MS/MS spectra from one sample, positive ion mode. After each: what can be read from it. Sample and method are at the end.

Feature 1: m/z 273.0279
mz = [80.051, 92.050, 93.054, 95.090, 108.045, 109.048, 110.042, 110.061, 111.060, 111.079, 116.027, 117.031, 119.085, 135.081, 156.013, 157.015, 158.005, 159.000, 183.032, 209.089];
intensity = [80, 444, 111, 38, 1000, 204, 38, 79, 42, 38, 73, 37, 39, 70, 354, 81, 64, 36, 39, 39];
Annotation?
Low-mass fragments fit 110.061 C6H8NO+, 108.045 C6H6NO+, 92.050 C6H6N+. No confident formula. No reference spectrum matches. RT 2.4 min.

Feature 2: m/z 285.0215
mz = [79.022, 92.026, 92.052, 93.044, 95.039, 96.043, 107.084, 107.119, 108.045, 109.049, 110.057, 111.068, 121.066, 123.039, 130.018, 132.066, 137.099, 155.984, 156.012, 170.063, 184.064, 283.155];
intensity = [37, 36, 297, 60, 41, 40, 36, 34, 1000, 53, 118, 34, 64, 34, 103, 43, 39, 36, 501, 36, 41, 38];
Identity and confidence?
[M+H]+ of C10H9ClN4O2S, probably Sulfachloropyridazine, Nc1ccc(S(=O)(=O)Nc2ccc(Cl)nn2)cc1. Likely class: Benzene and substituted derivatives. Confidence 0.86. RT 2.6 min.
Candidates for C10H9ClN4O2S [M+H]+, with the chance of each: Sulfachloropyridazine, Nc1ccc(S(=O)(=O)Nc2ccc(Cl)nn2)cc1: 0.86; Sulfaclozine, Nc1ccc(S(=O)(=O)Nc2cncc(Cl)n2)cc1: 0.05; none of these: 0.09
Assigned peaks: 156.012: C6H6NO2S+ (piece *S(=O)(=O)c1ccc(N)cc1); 130.018: C4H5ClN3+ (piece *Nc1ccc(Cl)nn1); 108.045: C6H6NO+ loss of C4H4ClN3OS; 93.044: C5H5N2+ loss of C5H5ClN2O2S

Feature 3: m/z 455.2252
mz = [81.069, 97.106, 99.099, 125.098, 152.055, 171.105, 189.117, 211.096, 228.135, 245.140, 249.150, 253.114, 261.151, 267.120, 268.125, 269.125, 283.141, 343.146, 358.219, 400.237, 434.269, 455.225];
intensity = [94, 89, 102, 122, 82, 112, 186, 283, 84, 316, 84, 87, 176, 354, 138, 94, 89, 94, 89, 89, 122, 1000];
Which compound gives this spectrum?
Ion formula probably C21H36NaO9+. RT 4.3 min.

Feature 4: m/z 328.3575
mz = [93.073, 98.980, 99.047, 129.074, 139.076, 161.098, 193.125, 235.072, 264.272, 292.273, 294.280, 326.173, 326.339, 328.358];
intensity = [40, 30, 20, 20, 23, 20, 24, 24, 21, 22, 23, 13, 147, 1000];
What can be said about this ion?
Ion formula probably C21H46NO+. RT 5.3 min.

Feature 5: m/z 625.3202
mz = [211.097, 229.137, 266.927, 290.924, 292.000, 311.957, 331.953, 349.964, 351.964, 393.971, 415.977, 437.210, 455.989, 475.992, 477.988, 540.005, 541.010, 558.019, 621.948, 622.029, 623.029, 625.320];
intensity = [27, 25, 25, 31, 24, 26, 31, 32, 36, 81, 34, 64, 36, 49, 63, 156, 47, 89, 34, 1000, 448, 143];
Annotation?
Ion formula C30H50NaO12+; adduct and structure open. This ion alone may not settle the call. Much of the strong signal is not assigned to this ion. RT 5.3 min.

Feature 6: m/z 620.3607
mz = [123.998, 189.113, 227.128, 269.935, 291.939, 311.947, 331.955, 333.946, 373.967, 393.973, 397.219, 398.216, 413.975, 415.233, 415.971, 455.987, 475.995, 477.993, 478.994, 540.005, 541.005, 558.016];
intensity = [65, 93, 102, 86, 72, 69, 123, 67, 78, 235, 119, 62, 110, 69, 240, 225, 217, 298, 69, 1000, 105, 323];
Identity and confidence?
Ion formula C30H54NO12+; adduct and structure open. This scan alone may not settle the call. Much of the strong signal is not assigned to this ion. RT 5.3 min.

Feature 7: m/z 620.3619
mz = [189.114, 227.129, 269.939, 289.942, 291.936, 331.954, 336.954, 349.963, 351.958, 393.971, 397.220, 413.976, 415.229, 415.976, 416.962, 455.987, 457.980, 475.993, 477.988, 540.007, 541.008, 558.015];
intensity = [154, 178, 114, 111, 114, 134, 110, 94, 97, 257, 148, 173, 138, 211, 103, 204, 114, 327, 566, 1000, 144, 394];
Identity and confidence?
Ion formula C30H54NO12+; adduct and structure open. This scan alone may not settle the call. Much of the strong signal is not assigned to this ion. RT 5.3 min.

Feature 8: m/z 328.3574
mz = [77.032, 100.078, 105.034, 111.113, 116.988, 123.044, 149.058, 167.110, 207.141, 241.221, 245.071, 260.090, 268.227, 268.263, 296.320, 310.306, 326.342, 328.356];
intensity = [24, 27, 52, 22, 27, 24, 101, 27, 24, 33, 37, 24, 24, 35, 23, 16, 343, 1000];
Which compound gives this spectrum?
Ion formula probably C21H46NO+. RT 5.4 min.

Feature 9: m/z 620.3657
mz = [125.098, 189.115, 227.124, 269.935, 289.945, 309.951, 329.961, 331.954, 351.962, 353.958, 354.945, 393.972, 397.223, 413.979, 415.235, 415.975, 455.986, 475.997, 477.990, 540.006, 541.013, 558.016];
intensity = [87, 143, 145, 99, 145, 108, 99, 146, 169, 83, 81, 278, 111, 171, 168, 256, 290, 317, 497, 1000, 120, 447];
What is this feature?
Ion formula C30H54NO12+; adduct and structure open. This scan alone may not settle the call. Much of the strong signal is not assigned to this ion. RT 5.4 min.

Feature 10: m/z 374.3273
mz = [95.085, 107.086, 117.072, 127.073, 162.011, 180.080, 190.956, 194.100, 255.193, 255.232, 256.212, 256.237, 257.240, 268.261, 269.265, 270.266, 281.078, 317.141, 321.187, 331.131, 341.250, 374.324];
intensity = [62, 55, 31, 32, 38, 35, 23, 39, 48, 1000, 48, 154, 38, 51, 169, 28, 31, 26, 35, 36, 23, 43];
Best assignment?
Ion formula probably C21H44NO4+. This scan alone may not settle the call. Confidence 0.78. RT 5.5 min.
Assigned peaks: 374.324: C21H44NO4+ precursor; 255.232: C16H31O2+ loss of C5H13NO2; 107.086: C8H11+; 95.085: C7H11+

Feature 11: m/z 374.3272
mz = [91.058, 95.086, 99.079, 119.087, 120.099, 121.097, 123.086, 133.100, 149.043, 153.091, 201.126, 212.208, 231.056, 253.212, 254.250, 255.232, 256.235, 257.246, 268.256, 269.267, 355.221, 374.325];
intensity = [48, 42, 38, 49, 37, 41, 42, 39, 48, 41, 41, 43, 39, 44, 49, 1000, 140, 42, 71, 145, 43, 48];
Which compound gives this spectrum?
Ion formula probably C21H44NO4+. This scan alone may not settle the call. Confidence 0.79. RT 5.6 min.
Assigned peaks: 374.325: C21H44NO4+ precursor; 257.246: C16H33O2+ loss of C5H11NO2; 255.232: C16H31O2+ loss of C5H13NO2; 153.091: C9H13O2+; 95.086: C7H11+

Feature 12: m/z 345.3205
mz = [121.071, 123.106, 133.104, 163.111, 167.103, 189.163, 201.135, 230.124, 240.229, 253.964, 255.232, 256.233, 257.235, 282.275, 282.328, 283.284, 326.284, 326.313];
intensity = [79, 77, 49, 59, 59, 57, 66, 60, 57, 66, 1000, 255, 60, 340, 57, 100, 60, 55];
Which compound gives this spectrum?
Ion formula probably C20H42NO3+. What was isolated is the M+1 isotope of that ion. Confidence 0.67. RT 5.7 min.

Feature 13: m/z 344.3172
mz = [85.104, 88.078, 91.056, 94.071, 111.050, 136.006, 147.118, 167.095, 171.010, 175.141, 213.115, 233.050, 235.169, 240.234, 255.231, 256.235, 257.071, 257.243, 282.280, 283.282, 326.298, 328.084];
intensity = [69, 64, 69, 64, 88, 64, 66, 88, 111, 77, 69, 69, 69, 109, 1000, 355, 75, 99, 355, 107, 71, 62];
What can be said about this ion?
Ion formula probably C20H42NO3+. This scan alone may not settle the call. Confidence 0.86. RT 5.8 min.
Assigned peaks: 282.280: C18H36NO+ loss of C2H6O2; 255.231: C16H31O2+ loss of C4H11NO; 147.118: C11H15+ loss of C9H27NO3

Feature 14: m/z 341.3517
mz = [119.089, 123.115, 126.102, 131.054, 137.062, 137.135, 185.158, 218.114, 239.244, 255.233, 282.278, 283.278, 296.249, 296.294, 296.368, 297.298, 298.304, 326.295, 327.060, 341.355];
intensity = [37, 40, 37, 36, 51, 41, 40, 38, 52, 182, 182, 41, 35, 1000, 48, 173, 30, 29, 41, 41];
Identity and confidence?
[M+H]+ of C21H44N2O; a weak lead is N-[3-(dimethylamino)propyl]hexadecanamide, CCCCCCCCCCCCCCCC(=O)NCCCN(C)C or something close to it. This scan alone may not settle the call. Confidence 0.69. RT 5.9 min.
Candidates for C21H44N2O [M+H]+, with the chance of each: N-[3-(dimethylamino)propyl]hexadecanamide, CCCCCCCCCCCCCCCC(=O)NCCCN(C)C: 0.69; none of these: 0.31
Assigned peaks: 341.355: C21H45N2O+ precursor; 296.294: C19H38NO+ loss of C2H7N; 282.278: C18H36NO+ loss of C3H9N

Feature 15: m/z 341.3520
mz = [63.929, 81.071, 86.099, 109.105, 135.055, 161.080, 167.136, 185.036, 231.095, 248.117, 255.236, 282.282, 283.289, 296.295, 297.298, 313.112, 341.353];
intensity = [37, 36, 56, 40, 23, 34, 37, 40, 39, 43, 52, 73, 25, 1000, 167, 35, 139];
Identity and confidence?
[M+H]+ of C21H44N2O; a weak lead is N-[3-(dimethylamino)propyl]hexadecanamide, CCCCCCCCCCCCCCCC(=O)NCCCN(C)C or something close to it. This scan alone may not settle the call. Confidence 0.69. RT 5.9 min.
Candidates for C21H44N2O [M+H]+, with the chance of each: N-[3-(dimethylamino)propyl]hexadecanamide, CCCCCCCCCCCCCCCC(=O)NCCCN(C)C: 0.69; none of these: 0.31
Assigned peaks: 341.353: C21H45N2O+ precursor; 296.295: C19H38NO+ loss of C2H7N

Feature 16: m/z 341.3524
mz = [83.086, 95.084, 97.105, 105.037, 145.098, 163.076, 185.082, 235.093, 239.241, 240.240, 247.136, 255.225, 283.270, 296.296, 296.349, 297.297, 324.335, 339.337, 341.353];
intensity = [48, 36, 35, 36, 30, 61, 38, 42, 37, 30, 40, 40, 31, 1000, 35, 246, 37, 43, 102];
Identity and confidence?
Ion C21H45N2O+, likely [M+H]+ of C21H44N2O; structure open. Likely class: Fatty Acyls. This scan alone may not settle the call. Confidence 0.91. RT 6.1 min.
Candidates for C21H44N2O [M+H]+, with the chance of each: N-[3-(dimethylamino)propyl]hexadecanamide, CCCCCCCCCCCCCCCC(=O)NCCCN(C)C: 0.40; N-[2-(dimethylamino)ethyl]heptadecanamide, CCCCCCCCCCCCCCCCC(=O)NCCN(C)C: 0.05; none of these: 0.55
Assigned peaks: 341.353: C21H45N2O+ precursor; 296.296: C19H38NO+ loss of C2H7N; 83.086: C6H11+

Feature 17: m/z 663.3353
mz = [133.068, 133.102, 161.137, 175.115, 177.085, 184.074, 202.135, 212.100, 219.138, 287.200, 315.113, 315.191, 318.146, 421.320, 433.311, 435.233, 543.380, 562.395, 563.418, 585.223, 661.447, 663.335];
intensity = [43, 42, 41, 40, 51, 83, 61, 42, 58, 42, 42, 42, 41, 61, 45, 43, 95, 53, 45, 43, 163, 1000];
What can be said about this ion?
Low-mass fragments fit 133.102 C10H13+. No confident formula. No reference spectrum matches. RT 6.2 min.

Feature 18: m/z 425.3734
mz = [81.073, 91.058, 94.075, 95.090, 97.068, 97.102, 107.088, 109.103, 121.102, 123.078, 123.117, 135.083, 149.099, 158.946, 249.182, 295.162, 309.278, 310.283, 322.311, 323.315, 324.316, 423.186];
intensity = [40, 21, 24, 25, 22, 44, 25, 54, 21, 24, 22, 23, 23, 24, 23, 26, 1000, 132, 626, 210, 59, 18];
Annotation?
Ion C25H49N2O3+, likely [M+H]+ of C25H48N2O3; structure open. This scan alone may not settle the call. Confidence 0.73. RT 6.3 min.
Candidates, with the chance of each: CCCCCCCCC=CCCCCCCCC(=O)NCCC[N+](C)(C)CC(=O)[O-] as [M+H]+: 0.28; CCCCCCCCC=CCCCCCCCC(=O)NCCC[N+](C)(C)CC(=O)O as [M]+: 0.06; CCCCCCC=CCCCCCCCCCC(=O)NCCC[N+](C)(C)CC(=O)[O-] as [M+H]+: 0.04; none of these: 0.62
Assigned peaks: 322.311: C21H40NO+ loss of C4H9NO2; 309.278: C20H37O2+ loss of C5H12N2O; 97.102: C7H13+

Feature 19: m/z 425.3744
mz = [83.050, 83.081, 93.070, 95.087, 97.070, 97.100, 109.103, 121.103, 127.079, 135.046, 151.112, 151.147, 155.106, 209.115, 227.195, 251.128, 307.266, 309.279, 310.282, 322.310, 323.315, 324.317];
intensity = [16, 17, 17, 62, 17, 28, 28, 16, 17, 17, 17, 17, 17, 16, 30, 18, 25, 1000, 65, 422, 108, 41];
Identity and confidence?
Ion C25H49N2O3+, likely [M+H]+ of C25H48N2O3; structure open. This scan alone may not settle the call. Confidence 0.75. RT 6.4 min.
Candidates, with the chance of each: CCCCCCCCC=CCCCCCCCC(=O)NCCC[N+](C)(C)CC(=O)[O-] as [M+H]+: 0.28; CCCCCCCCC=CCCCCCCCC(=O)NCCC[N+](C)(C)CC(=O)O as [M]+: 0.06; CCCCCCC=CCCCCCCCCCC(=O)NCCC[N+](C)(C)CC(=O)[O-] as [M+H]+: 0.04; none of these: 0.62
Assigned peaks: 322.310: C21H40NO+ loss of C4H9NO2; 309.279: C20H37O2+ loss of C5H12N2O

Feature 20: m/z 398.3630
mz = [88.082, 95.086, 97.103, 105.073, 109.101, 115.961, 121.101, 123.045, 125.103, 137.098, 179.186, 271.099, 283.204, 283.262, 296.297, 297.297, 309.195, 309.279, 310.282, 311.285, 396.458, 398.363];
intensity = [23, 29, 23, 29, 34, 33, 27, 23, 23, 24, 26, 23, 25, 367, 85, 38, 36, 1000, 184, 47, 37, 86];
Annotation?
Ion formula probably C24H48NO3+. This scan alone may not settle the call. Confidence 0.88. RT 6.4 min.
Assigned peaks: 398.363: C24H48NO3+ precursor; 309.279: C20H37O2+ loss of C4H11NO; 296.297: C19H38NO+ loss of C5H10O2; 283.262: C18H35O2+ loss of C6H13NO

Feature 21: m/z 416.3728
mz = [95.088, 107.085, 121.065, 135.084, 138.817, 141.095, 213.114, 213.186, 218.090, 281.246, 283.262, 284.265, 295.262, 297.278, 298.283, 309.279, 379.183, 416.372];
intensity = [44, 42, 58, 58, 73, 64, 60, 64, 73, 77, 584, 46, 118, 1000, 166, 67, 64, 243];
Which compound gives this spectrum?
Ion formula probably C24H50NO4+. This scan alone may not settle the call. Confidence 0.82. RT 6.4 min.
Assigned peaks: 416.372: C24H50NO4+ precursor; 297.278: C19H37O2+ loss of C5H13NO2; 283.262: C18H35O2+ loss of C6H15NO2; 213.186: C13H25O2+; 121.065: C8H9O+; 107.085: C8H11+

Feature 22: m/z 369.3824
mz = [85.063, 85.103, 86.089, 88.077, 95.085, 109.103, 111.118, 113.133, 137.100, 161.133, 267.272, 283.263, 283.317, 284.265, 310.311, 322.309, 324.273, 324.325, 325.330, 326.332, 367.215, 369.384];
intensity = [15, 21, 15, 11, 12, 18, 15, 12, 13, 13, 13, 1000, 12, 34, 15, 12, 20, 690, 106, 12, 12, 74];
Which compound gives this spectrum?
Ion formula probably C23H49N2O+. This scan alone may not settle the call. RT 6.4 min.

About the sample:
Source: Homo sapiens
MS platform: maXis
Preparation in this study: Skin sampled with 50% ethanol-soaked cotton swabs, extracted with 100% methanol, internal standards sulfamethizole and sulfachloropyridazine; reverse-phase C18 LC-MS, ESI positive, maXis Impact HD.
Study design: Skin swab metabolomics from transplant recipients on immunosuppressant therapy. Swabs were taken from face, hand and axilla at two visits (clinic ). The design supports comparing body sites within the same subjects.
Material: hand skin swab
Clinical group: transplant recipients, chronic illness
Treatment: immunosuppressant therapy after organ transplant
Extract: methanol 100%
Side: Left
Time: clinic visit
Method: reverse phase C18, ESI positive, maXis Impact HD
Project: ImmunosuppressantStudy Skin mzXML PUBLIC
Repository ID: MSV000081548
